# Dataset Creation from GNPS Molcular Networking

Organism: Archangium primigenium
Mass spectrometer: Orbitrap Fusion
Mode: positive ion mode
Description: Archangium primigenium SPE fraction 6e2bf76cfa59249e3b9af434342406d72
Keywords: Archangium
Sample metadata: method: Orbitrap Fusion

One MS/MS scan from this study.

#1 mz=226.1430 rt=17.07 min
above 50% of base peak: [57.0697 [C4H9+ loss of C8H11NO3] / 81.0696 [C6H9+ loss of C6H11NO3] / 83.0852 [C6H11+ loss of C6H9NO3] / 95.0852 [C7H11+ loss of C5H9NO3] / 109.1009 [C8H13+ loss of C4H7NO3] / 175.1476]
15-50%: [55.0541 [C4H7+ loss of C8H13NO3] / 69.0697 [C5H9+ loss of C7H11NO3] / 71.0853 [C5H11+ loss of C7H9NO3] / 86.0597 / 93.0696 [C7H9+ loss of C5H11NO3] / 97.1009 [C7H13+ loss of C5H7NO3] / 100.1118 / 101.1150 / 111.0801 [C7H11O+ loss of C5H9NO2] / 123.1165 [C9H15+ loss of C3H5NO3] / 133.1009 / 146.9712 / 164.9812 / 184.1688 / 193.1219 / 193.1585]
Interpretation: Best ion formula, uncertain: C12H20NO3+. Estimated probability 0.87.
